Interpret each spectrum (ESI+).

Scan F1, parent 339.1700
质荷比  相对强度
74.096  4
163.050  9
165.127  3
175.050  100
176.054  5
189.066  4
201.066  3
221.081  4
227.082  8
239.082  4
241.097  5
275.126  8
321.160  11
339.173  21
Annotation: Ion formula probably C20H23N2O3+. The call may need more than this one scan. (p = 0.53). Retention 3.5 min.
Chance of each structure for C20H22N2O3 [M+H]+: Perivine, CC=C1CNC2Cc3c([nH]c4ccccc34)C(=O)CC1C2C(=O)OC 0.17 | something else 0.83
Peak assignments: 339.173 precursor | 321.160 C20H21N2O2+ loss of H2O | 241.097 C14H13N2O2+ loss of C6H10O | 227.082 C13H11N2O2+ loss of C7H12O | 175.050 C9H7N2O2+ loss of C11H16O | 163.050 C8H7N2O2+ loss of C12H16O | 74.096 C4H12N+

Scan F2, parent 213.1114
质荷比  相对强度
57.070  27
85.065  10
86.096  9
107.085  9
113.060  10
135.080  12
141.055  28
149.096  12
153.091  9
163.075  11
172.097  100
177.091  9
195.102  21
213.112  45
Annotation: C11H17O4+; most likely C11H16O4 as [M+H]+. No structure assigned. (p = 0.91). Retention 3.6 min.
Peak assignments: 213.112 precursor | 195.102 C11H15O3+ loss of H2O | 177.091 C11H13O2+ loss of 2 H2O | 163.075 C10H11O2+ loss of CH6O2 | 153.091 C9H13O2+ loss of C2H4O2 | 149.096 C10H13O+ loss of CH2O2 + H2O | 141.055 C7H9O3+ loss of C4H8O | 135.080 C9H11O+ loss of C2H6O3 | 113.060 C6H9O2+ loss of C5H8O2 | 107.085 C8H11+ loss of C3H6O4 | 85.065 C5H9O+ loss of C6H8O3 | 57.070 C4H9+ loss of C7H8O4

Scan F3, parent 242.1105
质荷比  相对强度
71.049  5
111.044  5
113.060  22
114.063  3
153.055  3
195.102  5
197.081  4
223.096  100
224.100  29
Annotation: Ion formula probably C12H17O5+. What was isolated is the M+1 isotope of that ion. (p = 0.63). Retention 3.5 min.

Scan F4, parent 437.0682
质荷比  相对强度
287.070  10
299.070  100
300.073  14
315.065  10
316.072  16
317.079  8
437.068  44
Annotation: Ranked ion formulas (unconfirmed): C15H21N2O9S2+ (score 0.37, explains 100%). Retention 3.6 min.

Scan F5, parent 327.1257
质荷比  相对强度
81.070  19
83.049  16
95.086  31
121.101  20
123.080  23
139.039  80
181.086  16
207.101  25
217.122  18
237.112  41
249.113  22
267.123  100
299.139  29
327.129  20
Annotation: Ion formula probably C16H23O5S+. (p = 0.59). Retention 3.8 min.
Peak assignments: 327.129 precursor | 267.123 C14H19O5+ loss of C2H4S | 237.112 C13H17O4+ loss of C3H6OS | 217.122 C14H17O2+ loss of C2H6O3S | 207.101 C12H15O3+ loss of C4H8O2S | 181.086 C10H13O3+ loss of C6H10O2S | 139.039 C7H7O3+ loss of C9H16O2S | 123.080 C8H11O+ | 95.086 C7H11+ | 83.049 C5H7O+ | 81.070 C6H9+

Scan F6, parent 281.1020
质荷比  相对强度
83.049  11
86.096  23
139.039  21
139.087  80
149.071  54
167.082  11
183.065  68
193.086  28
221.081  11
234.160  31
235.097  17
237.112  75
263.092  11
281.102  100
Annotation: Mass differences fit H2O to 263.092, CO2 to 237.112, CH2O2 to 235.097, C2H4O2 to 221.081. Small ions: 139.087 C7H11N2O+, 139.039 C7H7O3+, 86.096 C5H12N+, 83.049 C5H7O+. Retention 3.5 min.

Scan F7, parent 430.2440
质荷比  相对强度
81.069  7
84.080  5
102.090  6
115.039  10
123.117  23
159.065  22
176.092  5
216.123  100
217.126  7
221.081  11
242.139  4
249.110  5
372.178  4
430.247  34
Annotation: Likely COC(=O)CCC(=O)OCCN1C(C)(C)CC(OC(=O)CCC(=O)OC)CC1(C)C (C21H35NO8, [M+H]+). Class: Carboxylic acids and derivatives. (p = 0.76). Retention 3.5 min.
Chance of each structure for C21H35NO8 [M+H]+: COC(=O)CCC(=O)OCCN1C(C)(C)CC(OC(=O)CCC(=O)OC)CC1(C)C 0.76 | something else 0.24
Peak assignments: 430.247 precursor | 242.139 C12H20NO4+ loss of C9H16O4 | 221.081 C12H13O4+ | 216.123 C10H18NO4+ | 176.092 C7H14NO4+ | 159.065 C7H11O4+ (piece *CCOC(=O)CCC(=O)OC) | 123.117 C9H15+ | 115.039 C5H7O3+ (piece *C(=O)CCC(=O)OC)

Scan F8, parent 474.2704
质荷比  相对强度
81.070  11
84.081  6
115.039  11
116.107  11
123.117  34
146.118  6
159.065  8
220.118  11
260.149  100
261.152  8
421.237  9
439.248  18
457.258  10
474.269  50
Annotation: C23H40NO9+; most likely C23H39NO9 as [M+H]+. No structure assigned. A better scan would help confirm this. (p = 0.83). Retention 3.7 min.
Chance of each structure for C23H39NO9 [M+H]+: COC(=O)CCC(=O)OCCOCCN1C(C)(C)CC(OC(=O)CCC(=O)OC)CC1(C)C (in silico) 0.18 | something else 0.82
Peak assignments: 474.269 precursor | 260.149 C12H22NO5+ | 220.118 C9H18NO5+ | 159.065 C7H11O4+ | 146.118 C7H16NO2+ | 123.117 C9H15+ | 116.107 C6H14NO+ | 115.039 C5H7O3+ | 84.081 C5H10N+ | 81.070 C6H9+

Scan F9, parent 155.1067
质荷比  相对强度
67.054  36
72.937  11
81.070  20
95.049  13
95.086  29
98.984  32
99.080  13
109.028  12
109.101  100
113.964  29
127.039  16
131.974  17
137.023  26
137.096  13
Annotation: C9H15O2+; most likely C9H14O2 as [M+H]+. No structure assigned. (p = 0.85). Retention 3.5 min.
Peak assignments: 137.096 C9H13O+ loss of H2O | 109.101 C8H13+ loss of CH2O2 | 99.080 C6H11O+ loss of C3H4O | 95.086 C7H11+ loss of C2H4O2 | 95.049 C6H7O+ loss of C3H8O | 81.070 C6H9+ loss of C3H6O2 | 67.054 C5H7+ loss of C4H8O2

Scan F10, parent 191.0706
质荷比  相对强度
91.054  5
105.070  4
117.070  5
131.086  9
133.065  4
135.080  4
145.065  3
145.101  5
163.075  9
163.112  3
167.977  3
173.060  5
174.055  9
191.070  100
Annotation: Ion formula probably C11H11O3+. A better scan would help confirm this. (p = 0.88). Retention 3.6 min.
Peak assignments: 191.070 precursor | 173.060 C11H9O2+ loss of H2O | 163.075 C10H11O2+ loss of CO | 145.065 C10H9O+ loss of CH2O2 | 135.080 C9H11O+ loss of C2O2 | 133.065 C9H9O+ loss of C2H2O2 | 117.070 C9H9+ loss of C2H2O3 | 105.070 C8H9+ loss of C3H2O3 | 91.054 C7H7+ loss of C4H4O3

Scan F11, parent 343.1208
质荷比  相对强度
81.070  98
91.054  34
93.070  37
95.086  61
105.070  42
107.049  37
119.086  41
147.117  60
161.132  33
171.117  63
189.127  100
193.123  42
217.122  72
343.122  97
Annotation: Small ions: 171.117 C13H15+, 161.132 C12H17+, 119.086 C9H11+, 107.049 C7H7O+, 105.070 C8H9+, 95.086 C7H11+, 93.070 C7H9+, 91.054 C7H7+, 81.070 C6H9+. Commonly read as 91.054 (benzyl or tropylium), though other structures fit. Ranked ion formulas (unconfirmed): C19H20ClN2O2+ (score 0.26, explains 100%). Retention 3.5 min.

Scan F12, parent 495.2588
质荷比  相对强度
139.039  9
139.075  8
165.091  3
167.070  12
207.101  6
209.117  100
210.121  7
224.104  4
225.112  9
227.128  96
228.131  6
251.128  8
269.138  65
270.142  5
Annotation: Ranked ion formulas (unconfirmed): C26H39O9+ (score 0.83, explains 89%). Under C26H39O9+: fragments: 269.138 C14H21O5+, 251.128 C14H19O4+, 227.128 C12H19O4+, 225.112 C12H17O4+, 209.117 C12H17O3+, 207.101 C12H15O3+, 167.070 C9H11O3+, 139.075 C8H11O2+, 139.039 C7H7O3+. Retention 3.6 min.

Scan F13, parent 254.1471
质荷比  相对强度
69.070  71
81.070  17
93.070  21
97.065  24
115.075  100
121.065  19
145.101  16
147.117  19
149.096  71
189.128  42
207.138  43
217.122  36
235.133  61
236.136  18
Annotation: Small ions: 115.075 C6H11O2+, 97.065 C6H9O+, 81.070 C6H9+, 69.070 C5H9+. Retention 3.5 min.

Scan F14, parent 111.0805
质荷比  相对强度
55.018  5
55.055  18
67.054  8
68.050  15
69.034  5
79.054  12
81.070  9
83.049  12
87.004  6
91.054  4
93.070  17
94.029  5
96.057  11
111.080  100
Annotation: Mass differences fit H2O to 93.070, C2H4 to 83.049, CH2O to 81.070, CH4O to 79.054. Small ions: 93.070 C7H9+, 83.049 C5H7O+, 81.070 C6H9+, 79.054 C6H7+, 69.034 C4H5O+, 68.050 C4H6N+, 67.054 C5H7+, 55.055 C4H7+, 55.018 C3H3O+. Retention 3.6 min.

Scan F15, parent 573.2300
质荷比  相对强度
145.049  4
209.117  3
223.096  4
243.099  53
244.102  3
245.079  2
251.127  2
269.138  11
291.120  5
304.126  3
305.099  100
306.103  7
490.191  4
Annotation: C28H38NaO11+; most likely C28H38O11 as [M+Na]+. No structure assigned. Another ion of the same compound would help confirm this. (p = 0.72). Retention 3.6 min.
Peak assignments: 305.099 C14H18NaO6+ | 291.120 C14H20NaO5+ | 269.138 C14H21O5+ | 243.099 C13H16NaO3+

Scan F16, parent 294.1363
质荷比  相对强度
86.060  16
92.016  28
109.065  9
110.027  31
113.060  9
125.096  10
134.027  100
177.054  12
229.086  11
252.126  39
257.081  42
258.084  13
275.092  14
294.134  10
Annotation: Mass differences fit C2H2O to 252.126. Small ions: 125.096 C8H13O+, 113.060 C6H9O2+, 109.065 C7H9O+, 86.060 C4H8NO+. Retention 3.7 min.

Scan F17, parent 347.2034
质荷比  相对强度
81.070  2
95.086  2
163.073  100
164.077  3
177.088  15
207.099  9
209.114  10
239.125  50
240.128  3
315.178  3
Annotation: Tentatively COCNc1nc(N(COC)COC)nc(N(COC)COC)n1 (C13H26N6O5, [M+H]+). Class: Triazines. (p = 0.69). Retention 3.8 min.
Chance of each structure for C13H26N6O5 [M+H]+: COCNc1nc(N(COC)COC)nc(N(COC)COC)n1 0.69 | something else 0.31
Peak assignments: 177.088 C7H9N6+ loss of C6H18O5 | 163.073 C6H7N6+ loss of C7H20O5

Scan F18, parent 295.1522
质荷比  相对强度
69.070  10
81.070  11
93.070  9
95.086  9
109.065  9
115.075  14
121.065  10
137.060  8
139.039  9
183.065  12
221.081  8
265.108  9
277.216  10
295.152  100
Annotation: Ion formula probably C14H24NaO5+. Another ion of the same compound would help confirm this. (p = 0.90). Retention 3.5 min.
Peak assignments: 295.152 precursor | 183.065 C9H11O4+ loss of C5H13NaO | 139.039 C7H7O3+ loss of C7H17NaO2 | 137.060 C8H9O2+ loss of C6H15NaO3 | 121.065 C8H9O+ loss of C6H15NaO4 | 115.075 C6H11O2+ loss of C8H13NaO3 | 109.065 C7H9O+ loss of C7H15NaO4 | 95.086 C7H11+ | 93.070 C7H9+ | 81.070 C6H9+ | 69.070 C5H9+

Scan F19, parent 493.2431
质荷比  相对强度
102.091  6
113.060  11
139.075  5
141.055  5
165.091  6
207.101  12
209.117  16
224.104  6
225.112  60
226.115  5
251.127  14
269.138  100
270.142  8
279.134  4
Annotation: Ion formula probably C26H37O9+. (p = 0.81). Retention 3.7 min.
Peak assignments: 269.138 C14H21O5+ | 251.127 C14H19O4+ | 225.112 C12H17O4+ | 209.117 C12H17O3+ | 207.101 C12H15O3+ | 165.091 C10H13O2+ | 141.055 C7H9O3+ | 139.075 C8H11O2+ | 113.060 C6H9O2+

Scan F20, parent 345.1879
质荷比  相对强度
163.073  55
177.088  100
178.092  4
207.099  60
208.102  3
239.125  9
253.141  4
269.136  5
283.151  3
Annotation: Ion formula probably C15H30NaO7+. Another ion of the same compound would help confirm this. (p = 0.60). Retention 3.8 min.
Peak assignments: 269.136 C12H22NaO5+ loss of C3H8O2 | 253.141 C12H22NaO4+ loss of C3H8O3 | 239.125 C11H20NaO4+ loss of C4H10O3

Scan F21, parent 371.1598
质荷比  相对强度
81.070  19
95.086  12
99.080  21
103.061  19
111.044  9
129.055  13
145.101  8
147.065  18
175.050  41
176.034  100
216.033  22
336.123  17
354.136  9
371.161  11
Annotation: Ion formula probably C20H23N2O5+. (p = 0.61). Retention 3.6 min.
Peak assignments: 371.161 precursor | 336.123 C20H18NO4+ loss of H2O + NH3 | 176.034 C9H6NO3+ loss of C11H17NO2 | 175.050 C9H7N2O2+ loss of C11H16O3 | 147.065 C6H11O4+ | 145.101 C11H13+ | 129.055 C6H9O3+ | 111.044 C6H7O2+ | 99.080 C6H11O+ | 95.086 C7H11+ | 81.070 C6H9+

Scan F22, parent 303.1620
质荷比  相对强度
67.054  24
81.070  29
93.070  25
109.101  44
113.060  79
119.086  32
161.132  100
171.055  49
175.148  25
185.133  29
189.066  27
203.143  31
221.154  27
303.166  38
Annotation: Small ions: 161.132 C12H17+, 119.086 C9H11+, 113.060 C6H9O2+, 109.101 C8H13+, 93.070 C7H9+, 81.070 C6H9+, 67.054 C5H7+. Retention 3.8 min.

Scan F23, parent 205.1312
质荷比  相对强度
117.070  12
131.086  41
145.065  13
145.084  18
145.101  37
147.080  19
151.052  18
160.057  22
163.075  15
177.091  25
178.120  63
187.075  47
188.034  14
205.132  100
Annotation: Ion formula probably C10H18N2NaO+. A better scan would help confirm this. Retention 3.6 min.

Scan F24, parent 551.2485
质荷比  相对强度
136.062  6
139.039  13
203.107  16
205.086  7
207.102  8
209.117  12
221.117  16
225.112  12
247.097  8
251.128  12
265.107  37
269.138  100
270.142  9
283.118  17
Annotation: Ion formula probably C28H39O11+. (p = 0.77). Retention 3.6 min.
Peak assignments: 283.118 C14H19O6+ | 269.138 C14H21O5+ | 265.107 C14H17O5+ | 251.128 C14H19O4+ | 247.097 C14H15O4+ | 225.112 C12H17O4+ | 221.117 C13H17O3+ | 209.117 C12H17O3+ | 207.102 C12H15O3+ | 205.086 C12H13O3+ | 203.107 C13H15O2+ | 139.039 C7H7O3+

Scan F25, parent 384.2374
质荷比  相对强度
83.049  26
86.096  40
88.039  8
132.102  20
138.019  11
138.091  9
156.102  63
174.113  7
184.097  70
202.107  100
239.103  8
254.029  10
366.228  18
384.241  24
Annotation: Ion formula probably C20H34NO6+. (p = 0.68). Retention 3.7 min.
Peak assignments: 384.241 precursor | 366.228 C20H32NO5+ loss of H2O | 202.107 C9H16NO4+ loss of C11H18O2 | 184.097 C9H14NO3+ | 174.113 C8H16NO3+ | 156.102 C8H14NO2+ | 138.091 C8H12NO+ | 138.019 C6H4NO3+ | 132.102 C6H14NO2+ | 88.039 C3H6NO2+ | 86.096 C5H12N+ | 83.049 C5H7O+

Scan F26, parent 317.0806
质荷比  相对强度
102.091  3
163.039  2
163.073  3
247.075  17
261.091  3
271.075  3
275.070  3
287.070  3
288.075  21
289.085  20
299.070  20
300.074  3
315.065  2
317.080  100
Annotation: Ion formula C20H13O4+; adduct and structure open. (p = 0.95). Retention 3.7 min.
Peak assignments: 317.080 precursor | 299.070 C20H11O3+ loss of H2O | 289.085 C19H13O3+ loss of CO | 287.070 C19H11O3+ loss of CH2O | 275.070 C18H11O3+ loss of C2H2O | 271.075 C19H11O2+ loss of CH2O2 | 261.091 C18H13O2+ loss of C2O2 | 247.075 C17H11O2+ loss of C3H2O2 | 163.039 C9H7O3+ loss of C11H6O

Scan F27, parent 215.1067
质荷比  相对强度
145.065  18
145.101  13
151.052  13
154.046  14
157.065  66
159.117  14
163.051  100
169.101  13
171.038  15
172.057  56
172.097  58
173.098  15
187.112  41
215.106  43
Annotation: Ion formula probably C14H15O2+. Retention 3.6 min.

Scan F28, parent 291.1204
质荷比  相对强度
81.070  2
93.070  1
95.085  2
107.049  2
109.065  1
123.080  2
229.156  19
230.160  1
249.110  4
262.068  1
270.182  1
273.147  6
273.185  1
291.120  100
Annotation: Ion formula probably C14H20NaO5+. A better scan would help confirm this. Retention 3.7 min.

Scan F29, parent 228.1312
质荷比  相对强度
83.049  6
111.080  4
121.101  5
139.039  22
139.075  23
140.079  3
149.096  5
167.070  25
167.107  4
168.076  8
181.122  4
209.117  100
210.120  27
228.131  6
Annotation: C12H19O4+; most likely C12H18O4 as [M+H]+. No structure assigned. What was isolated is the M+1 isotope of that ion. (p = 0.93). Retention 3.8 min.

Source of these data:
Source: Alternaria
Instrument: Q Exactive
Material: fungal culture extract
Time: 3 weeks
Extract: ethyl acetate
Method: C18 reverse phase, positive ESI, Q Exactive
Title: Chemical and Genetic Fungal Diversity
Tags: LCMS, ALTERNARIA
